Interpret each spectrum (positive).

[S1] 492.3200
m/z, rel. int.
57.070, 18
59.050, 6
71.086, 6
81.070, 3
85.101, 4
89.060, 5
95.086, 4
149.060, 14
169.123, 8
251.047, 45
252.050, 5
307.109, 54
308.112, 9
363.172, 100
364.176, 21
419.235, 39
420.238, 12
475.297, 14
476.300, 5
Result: [M+NH4]+ of C28H43O4P; best candidate, uncertain: bis(2,4-ditert-butylphenyl) hydrogen phosphate, CC(C)(C)c1ccc(OP(=O)(O)Oc2ccc(C(C)(C)C)cc2C(C)(C)C)c(C(C)(C)C)c1. Likely class: Organic phosphoric acids and derivatives. RT 329 s.
Ranked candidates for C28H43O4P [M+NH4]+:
0.62 bis(2,4-ditert-butylphenyl) hydrogen phosphate, CC(C)(C)c1ccc(OP(=O)(O)Oc2ccc(C(C)(C)C)cc2C(C)(C)C)c(C(C)(C)C)c1
0.04 bis(2,6-ditert-butylphenyl) hydrogen phosphate, CC(C)(C)c1cccc(C(C)(C)C)c1OP(=O)(O)Oc1c(C(C)(C)C)cccc1C(C)(C)C
0.03 bis(3,5-ditert-butylphenyl) hydrogen phosphate, CC(C)(C)c1cc(OP(=O)(O)Oc2cc(C(C)(C)C)cc(C(C)(C)C)c2)cc(C(C)(C)C)c1
0.31 none of these
Peaks:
57.070 C4H9+
59.050 C3H7O+
71.086 C5H11+
85.101 C6H13+
95.086 C7H11+
251.047 C12H12O4P+
307.109 C16H20O4P+
363.172 C20H28O4P+
419.235 C24H36O4P+ (C4H11N lost)
475.297 C28H44O4P+ (NH3 lost)

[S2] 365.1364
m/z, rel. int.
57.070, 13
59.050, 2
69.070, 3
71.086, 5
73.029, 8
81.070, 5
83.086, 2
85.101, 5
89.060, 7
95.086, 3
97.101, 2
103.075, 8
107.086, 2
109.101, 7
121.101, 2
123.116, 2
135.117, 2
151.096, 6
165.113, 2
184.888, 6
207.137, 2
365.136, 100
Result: Tentative composition C20H22NaO5+. RT 323 s.
Peaks:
57.070 C4H9+
59.050 C3H7O+
69.070 C5H9+
71.086 C5H11+
73.029 C3H5O2+
81.070 C6H9+
83.086 C6H11+
85.101 C6H13+
95.086 C7H11+
97.101 C7H13+
103.075 C5H11O2+
107.086 C8H11+
109.101 C8H13+
121.101 C9H13+
123.116 C9H15+
135.117 C10H15+
151.096 C6H15O4+
207.137 C13H19O2+
365.136 C20H22NaO5+ precursor

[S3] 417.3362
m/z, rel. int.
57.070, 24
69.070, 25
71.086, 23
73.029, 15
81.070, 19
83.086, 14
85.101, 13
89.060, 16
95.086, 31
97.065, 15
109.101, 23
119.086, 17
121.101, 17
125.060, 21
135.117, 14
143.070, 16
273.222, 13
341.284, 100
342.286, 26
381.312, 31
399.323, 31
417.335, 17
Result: Composition C27H45O3+; not identified further. This scan alone may not settle the call. RT 320 s.
Peaks:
57.070 C4H9+
69.070 C5H9+
71.086 C5H11+
73.029 C3H5O2+
81.070 C6H9+
83.086 C6H11+
85.101 C6H13+
95.086 C7H11+
97.065 C6H9O+
109.101 C8H13+
119.086 C9H11+
121.101 C9H13+
125.060 C7H9O2+
135.117 C10H15+
143.070 C7H11O3+
273.222 C19H29O+
341.284 C24H37O+ (C3H8O2 lost)
417.335 C27H45O3+ precursor

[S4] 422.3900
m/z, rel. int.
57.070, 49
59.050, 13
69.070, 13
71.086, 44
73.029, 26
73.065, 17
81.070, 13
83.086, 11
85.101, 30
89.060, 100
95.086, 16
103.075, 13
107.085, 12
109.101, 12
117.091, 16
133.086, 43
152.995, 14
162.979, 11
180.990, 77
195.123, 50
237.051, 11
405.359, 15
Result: By mass alone: 109.101 C8H13+, 107.085 C8H11+, 95.086 C7H11+, 89.060 C4H9O2+, 85.101 C6H13+, 83.086 C6H11+, 81.070 C6H9+, 73.029 C3H5O2+, 71.086 C5H11+, 69.070 C5H9+, 59.050 C3H7O+, 57.070 C4H9+. RT 323 s.

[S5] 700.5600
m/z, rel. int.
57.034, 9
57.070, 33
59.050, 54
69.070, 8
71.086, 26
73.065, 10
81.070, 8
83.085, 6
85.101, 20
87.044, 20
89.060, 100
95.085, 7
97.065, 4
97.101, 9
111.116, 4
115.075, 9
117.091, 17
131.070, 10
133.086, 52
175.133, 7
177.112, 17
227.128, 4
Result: Tentative composition C36H78NO11+. Likely class: Organooxygen compounds. RT 328 s.
Ranked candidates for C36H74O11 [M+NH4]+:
0.04 CCCCCCCCCCCCCCCCOCCOCCOCCOCCOCCOCCOCCOCCOCCOCCO
0.04 CCCCCCCCCCCCOCC(C)OCC(C)OCC(C)OCC(C)OCCOCCOCCOCCOCCOCCO
0.03 CCCCCCCCCCCCCCOCC(C)OCC(C)OCCOCCOCCOCCOCCOCCOCCOCCO (in silico)
0.89 none of these
Peaks:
57.034 C3H5O+
57.070 C4H9+
59.050 C3H7O+
69.070 C5H9+
71.086 C5H11+
73.065 C4H9O+
81.070 C6H9+
83.085 C6H11+
85.101 C6H13+
87.044 C4H7O2+
89.060 C4H9O2+
95.085 C7H11+
97.101 C7H13+
115.075 C6H11O2+
117.091 C6H13O2+
131.070 C6H11O3+
133.086 C6H13O3+
175.133 C9H19O3+
177.112 C8H17O4+
227.128 C12H19O4+

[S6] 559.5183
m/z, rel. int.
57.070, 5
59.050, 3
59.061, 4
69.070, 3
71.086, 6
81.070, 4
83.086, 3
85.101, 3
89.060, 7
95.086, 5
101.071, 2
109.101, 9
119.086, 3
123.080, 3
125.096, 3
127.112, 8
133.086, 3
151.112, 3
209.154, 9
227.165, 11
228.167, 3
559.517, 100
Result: Tentative composition C34H68N2NaO2+. This ion alone may not settle the call. RT 321 s.
Peaks:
57.070 C4H9+
59.050 C3H7O+
59.061 C2H7N2+
69.070 C5H9+
71.086 C5H11+
81.070 C6H9+
83.086 C6H11+
85.101 C6H13+
95.086 C7H11+
101.071 C4H9N2O+
109.101 C8H13+
119.086 C9H11+
123.080 C8H11O+
125.096 C8H13O+
127.112 C8H15O+
151.112 C10H15O+
209.154 C13H21O2+
559.517 C34H68N2NaO2+ precursor

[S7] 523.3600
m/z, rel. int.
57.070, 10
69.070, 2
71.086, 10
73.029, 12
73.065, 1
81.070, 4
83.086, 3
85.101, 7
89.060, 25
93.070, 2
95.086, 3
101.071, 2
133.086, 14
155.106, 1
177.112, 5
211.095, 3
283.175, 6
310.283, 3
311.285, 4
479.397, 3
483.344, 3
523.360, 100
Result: Tentative composition C28H52NaO7+. RT 322 s.
Peaks:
57.070 C4H9+
69.070 C5H9+
71.086 C5H11+
73.029 C3H5O2+
73.065 C4H9O+
81.070 C6H9+
83.086 C6H11+
85.101 C6H13+
93.070 C7H9+
95.086 C7H11+
155.106 C9H15O2+
211.095 C9H16NaO4+
283.175 C12H27O7+
523.360 C28H52NaO7+ precursor

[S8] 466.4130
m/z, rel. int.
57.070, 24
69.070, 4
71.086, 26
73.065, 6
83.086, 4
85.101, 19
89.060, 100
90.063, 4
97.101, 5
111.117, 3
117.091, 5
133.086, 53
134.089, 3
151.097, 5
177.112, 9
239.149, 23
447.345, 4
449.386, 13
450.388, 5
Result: [M+NH4]+ of C25H52O6; a weak lead is CCCCCCCCCCCCCCCOCCOCCOCCOCCOCCO or something close to it. Likely class: Organooxygen compounds. RT 320 s.
Ranked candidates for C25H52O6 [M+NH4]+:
0.54 CCCCCCCCCCCCCCCOCCOCCOCCOCCOCCO
0.46 none of these
Peaks:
57.070 C4H9+
69.070 C5H9+
71.086 C5H11+
73.065 C4H9O+
85.101 C6H13+
97.101 C7H13+
117.091 C6H13O2+
151.097 C6H15O4+
239.149 C10H23O6+
449.386 C25H53O6+ (NH3 lost)

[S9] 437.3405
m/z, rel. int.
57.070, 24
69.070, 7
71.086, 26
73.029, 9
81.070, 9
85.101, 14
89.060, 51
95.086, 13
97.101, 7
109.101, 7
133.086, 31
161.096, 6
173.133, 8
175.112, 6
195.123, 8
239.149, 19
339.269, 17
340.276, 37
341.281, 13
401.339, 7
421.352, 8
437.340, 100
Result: Tentative composition C30H45O2+. This ion alone may not settle the call. RT 329 s.
Peaks:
57.070 C4H9+
69.070 C5H9+
71.086 C5H11+
73.029 C3H5O2+
81.070 C6H9+
85.101 C6H13+
95.086 C7H11+
97.101 C7H13+
109.101 C8H13+
161.096 C11H13O+
173.133 C13H17+
175.112 C12H15O+
339.269 C24H35O+ (C6H10O lost)
340.276 C24H36O+•
437.340 C30H45O2+ precursor

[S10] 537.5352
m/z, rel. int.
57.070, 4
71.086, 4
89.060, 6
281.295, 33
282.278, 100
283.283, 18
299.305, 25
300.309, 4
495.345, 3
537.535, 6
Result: [M+H]+ of C34H68N2O2; a weak lead is N-[2-(hexadecanoylamino)ethyl]hexadecanamide, CCCCCCCCCCCCCCCC(=O)NCCNC(=O)CCCCCCCCCCCCCCC or something close to it. Likely class: Fatty Acyls. RT 320 s.
Ranked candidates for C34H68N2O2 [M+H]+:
0.67 N-[2-(hexadecanoylamino)ethyl]hexadecanamide, CCCCCCCCCCCCCCCC(=O)NCCNC(=O)CCCCCCCCCCCCCCC
0.33 none of these
Peaks:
281.295 C18H37N2+
282.278 C18H36NO+
299.305 C18H39N2O+
537.535 C34H69N2O2+ precursor

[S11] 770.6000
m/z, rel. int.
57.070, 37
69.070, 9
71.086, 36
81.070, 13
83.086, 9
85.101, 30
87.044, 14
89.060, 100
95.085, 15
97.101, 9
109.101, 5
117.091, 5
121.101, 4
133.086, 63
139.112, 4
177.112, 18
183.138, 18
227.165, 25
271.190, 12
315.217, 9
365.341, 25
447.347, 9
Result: Ion C40H84NO12+, likely [M+NH4]+ of C40H80O12; structure open. This scan alone may not settle the call. RT 324 s.
Ranked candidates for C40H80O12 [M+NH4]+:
0.15 CCCCCCCCC=CCCCCCCCCOCCOCCOCCOCCOCCOCCOCCOCCOCCOCCOCCO (in silico)
0.85 none of these
Peaks:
57.070 C4H9+
69.070 C5H9+
71.086 C5H11+
81.070 C6H9+
83.086 C6H11+
85.101 C6H13+
87.044 C4H7O2+
89.060 C4H9O2+
95.085 C7H11+
97.101 C7H13+
109.101 C8H13+
117.091 C6H13O2+
121.101 C9H13+
133.086 C6H13O3+
139.112 C9H15O+
177.112 C8H17O4+
183.138 C11H19O2+
227.165 C13H23O3+
271.190 C15H27O4+
315.217 C17H31O5+
365.341 C24H45O2+

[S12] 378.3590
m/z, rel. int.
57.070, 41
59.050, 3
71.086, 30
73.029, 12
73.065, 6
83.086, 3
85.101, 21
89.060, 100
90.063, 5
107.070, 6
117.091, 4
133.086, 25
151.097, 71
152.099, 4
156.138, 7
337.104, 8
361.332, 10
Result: [M+NH4]+ of C21H44O4; a weak lead is 2-[2-(2-pentadecoxyethoxy)ethoxy]ethanol, CCCCCCCCCCCCCCCOCCOCCOCCO or something close to it. Likely class: Organooxygen compounds. RT 321 s.
Ranked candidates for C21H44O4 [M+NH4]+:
0.69 2-[2-(2-pentadecoxyethoxy)ethoxy]ethanol, CCCCCCCCCCCCCCCOCCOCCOCCO
0.31 none of these
Peaks:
57.070 C4H9+
71.086 C5H11+
73.029 C3H5O2+
73.065 C4H9O+
85.101 C6H13+
107.070 C4H11O3+
117.091 C6H13O2+
151.097 C6H15O4+
156.138 C9H18NO+
361.332 C21H45O4+ (NH3 lost)

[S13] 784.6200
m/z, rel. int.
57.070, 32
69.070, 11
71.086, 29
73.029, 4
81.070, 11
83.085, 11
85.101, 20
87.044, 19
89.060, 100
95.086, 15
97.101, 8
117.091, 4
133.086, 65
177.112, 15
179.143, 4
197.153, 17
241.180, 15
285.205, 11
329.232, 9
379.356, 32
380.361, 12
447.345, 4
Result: By mass alone: 97.101 C7H13+, 95.086 C7H11+, 89.060 C4H9O2+, 87.044 C4H7O2+, 85.101 C6H13+, 83.085 C6H11+, 81.070 C6H9+, 71.086 C5H11+, 69.070 C5H9+, 57.070 C4H9+. RT 329 s.

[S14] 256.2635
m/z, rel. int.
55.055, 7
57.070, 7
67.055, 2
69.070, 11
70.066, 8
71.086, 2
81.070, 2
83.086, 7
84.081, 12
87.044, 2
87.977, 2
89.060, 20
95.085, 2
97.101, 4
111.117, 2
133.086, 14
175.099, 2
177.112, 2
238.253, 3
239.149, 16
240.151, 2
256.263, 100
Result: Ion C16H34NO+, likely [M+H]+ of C16H33NO; structure open. RT 327 s.
Peaks:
55.055 C4H7+
57.070 C4H9+
67.055 C5H7+
69.070 C5H9+
70.066 C4H8N+
71.086 C5H11+
81.070 C6H9+
83.086 C6H11+
84.081 C5H10N+
95.085 C7H11+
97.101 C7H13+
111.117 C8H15+
238.253 C16H32N+ (H2O lost)
256.263 C16H34NO+ precursor

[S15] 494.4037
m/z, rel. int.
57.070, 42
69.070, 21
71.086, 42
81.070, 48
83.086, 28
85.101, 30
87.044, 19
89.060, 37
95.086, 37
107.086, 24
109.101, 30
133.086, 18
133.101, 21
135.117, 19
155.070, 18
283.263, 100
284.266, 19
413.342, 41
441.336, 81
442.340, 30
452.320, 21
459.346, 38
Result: Composition C26H56NO7+; not identified further. This scan alone may not settle the call. RT 319 s.
Peaks:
57.070 C4H9+
69.070 C5H9+
71.086 C5H11+
81.070 C6H9+
83.086 C6H11+
85.101 C6H13+
87.044 C4H7O2+
95.086 C7H11+
107.086 C8H11+
109.101 C8H13+
133.101 C10H13+
135.117 C10H15+
155.070 C8H11O3+

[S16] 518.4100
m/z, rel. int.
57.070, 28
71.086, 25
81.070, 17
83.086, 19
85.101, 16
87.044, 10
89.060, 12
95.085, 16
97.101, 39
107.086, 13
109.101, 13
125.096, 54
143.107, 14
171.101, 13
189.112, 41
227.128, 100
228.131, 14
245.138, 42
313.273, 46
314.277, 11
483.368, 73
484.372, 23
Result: By mass alone: 109.101 C8H13+, 107.086 C8H11+, 97.101 C7H13+, 95.085 C7H11+, 89.060 C4H9O2+, 87.044 C4H7O2+, 85.101 C6H13+, 83.086 C6H11+, 81.070 C6H9+, 71.086 C5H11+, 57.070 C4H9+. RT 322 s.

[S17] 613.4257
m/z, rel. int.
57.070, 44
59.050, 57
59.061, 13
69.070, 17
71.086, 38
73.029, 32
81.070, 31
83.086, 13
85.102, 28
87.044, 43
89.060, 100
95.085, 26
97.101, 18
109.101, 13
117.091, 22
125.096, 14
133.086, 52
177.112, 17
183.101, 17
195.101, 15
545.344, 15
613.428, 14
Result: Tentative composition C32H62NaO9+. This ion alone may not settle the call. RT 321 s.
Peaks:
57.070 C4H9+
59.050 C3H7O+
69.070 C5H9+
71.086 C5H11+
73.029 C3H5O2+
81.070 C6H9+
83.086 C6H11+
85.102 C6H13+
87.044 C4H7O2+
95.085 C7H11+
97.101 C7H13+
109.101 C8H13+
117.091 C6H13O2+
125.096 C8H13O+
183.101 C10H15O3+
195.101 C11H15O3+
613.428 C32H62NaO9+ precursor

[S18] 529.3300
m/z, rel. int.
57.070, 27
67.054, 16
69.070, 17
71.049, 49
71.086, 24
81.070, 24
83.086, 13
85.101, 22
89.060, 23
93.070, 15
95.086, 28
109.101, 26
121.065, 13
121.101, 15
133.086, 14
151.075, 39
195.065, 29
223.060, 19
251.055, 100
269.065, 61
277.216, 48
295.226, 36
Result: By mass alone: 121.101 C9H13+, 109.101 C8H13+, 95.086 C7H11+, 93.070 C7H9+, 89.060 C4H9O2+, 85.101 C6H13+, 83.086 C6H11+, 81.070 C6H9+, 71.086 C5H11+, 71.049 C4H7O+, 69.070 C5H9+, 67.054 C5H7+, 57.070 C4H9+. Tentative formulas, best first: C28H50O7P+ (100% of fragment height). RT 321 s.

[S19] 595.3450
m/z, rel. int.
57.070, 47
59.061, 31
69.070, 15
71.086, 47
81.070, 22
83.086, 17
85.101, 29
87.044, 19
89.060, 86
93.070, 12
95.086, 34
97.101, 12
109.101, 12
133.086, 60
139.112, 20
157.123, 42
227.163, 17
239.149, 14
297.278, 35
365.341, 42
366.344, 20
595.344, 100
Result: By mass alone: 139.112 C9H15O+, 109.101 C8H13+, 97.101 C7H13+, 95.086 C7H11+, 93.070 C7H9+, 89.060 C4H9O2+, 87.044 C4H7O2+, 85.101 C6H13+, 83.086 C6H11+, 81.070 C6H9+, 71.086 C5H11+, 69.070 C5H9+, 59.061 C2H7N2+, 57.070 C4H9+. Tentative formulas, best first: C32H51O10+ (91% of fragment height). RT 325 s.

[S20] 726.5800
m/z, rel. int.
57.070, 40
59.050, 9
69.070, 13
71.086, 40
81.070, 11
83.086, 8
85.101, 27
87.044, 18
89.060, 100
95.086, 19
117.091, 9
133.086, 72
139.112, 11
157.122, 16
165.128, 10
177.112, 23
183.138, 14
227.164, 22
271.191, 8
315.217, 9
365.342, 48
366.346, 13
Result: By mass alone: 95.086 C7H11+, 89.060 C4H9O2+, 87.044 C4H7O2+, 85.101 C6H13+, 83.086 C6H11+, 81.070 C6H9+, 71.086 C5H11+, 69.070 C5H9+, 59.050 C3H7O+, 57.070 C4H9+. RT 323 s.

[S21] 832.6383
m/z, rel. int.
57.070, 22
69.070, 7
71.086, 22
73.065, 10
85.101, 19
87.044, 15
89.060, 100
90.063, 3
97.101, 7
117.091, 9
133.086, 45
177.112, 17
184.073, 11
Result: [M+NH4]+ of C42H86O14; a weak lead is CCCCCCCCCCCCCCCCOCCOCCOCCOCCOCCOCCOCCOCCOCCOCCOCCOCCOCCO or something close to it. Likely class: Organooxygen compounds. RT 325 s.
Ranked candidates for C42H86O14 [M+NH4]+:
0.55 CCCCCCCCCCCCCCCCOCCOCCOCCOCCOCCOCCOCCOCCOCCOCCOCCOCCOCCO
0.45 none of these
Peaks:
57.070 C4H9+
69.070 C5H9+
71.086 C5H11+
73.065 C4H9O+
85.101 C6H13+
87.044 C4H7O2+
89.060 C4H9O2+
97.101 C7H13+
117.091 C6H13O2+
133.086 C6H13O3+
177.112 C8H17O4+
184.073 C9H12O4+•

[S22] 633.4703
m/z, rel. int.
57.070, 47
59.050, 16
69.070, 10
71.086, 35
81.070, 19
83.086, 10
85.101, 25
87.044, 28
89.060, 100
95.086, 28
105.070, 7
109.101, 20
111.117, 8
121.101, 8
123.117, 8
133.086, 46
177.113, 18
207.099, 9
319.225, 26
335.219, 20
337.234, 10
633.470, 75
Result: Ion C36H66NaO7+, likely [M+Na]+ of C36H66O7; structure open. RT 328 s.
Peaks:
57.070 C4H9+
59.050 C3H7O+
69.070 C5H9+
71.086 C5H11+
81.070 C6H9+
83.086 C6H11+
85.101 C6H13+
87.044 C4H7O2+
95.086 C7H11+
105.070 C8H9+
109.101 C8H13+
111.117 C8H15+
121.101 C9H13+
123.117 C9H15+
207.099 C10H16NaO3+
319.225 C18H32NaO3+
335.219 C18H32NaO4+
337.234 C18H34NaO4+
633.470 C36H66NaO7+ precursor

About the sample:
Source: Homo sapiens
Instrument: Q Exactive
This injection: extract: ethanol-water (9:1); time: day 7; material: oral cavity swab; method: C18 reverse phase, positive ESI, Q Exactive
Keywords: SEED, untargeted metabolomics, fecal
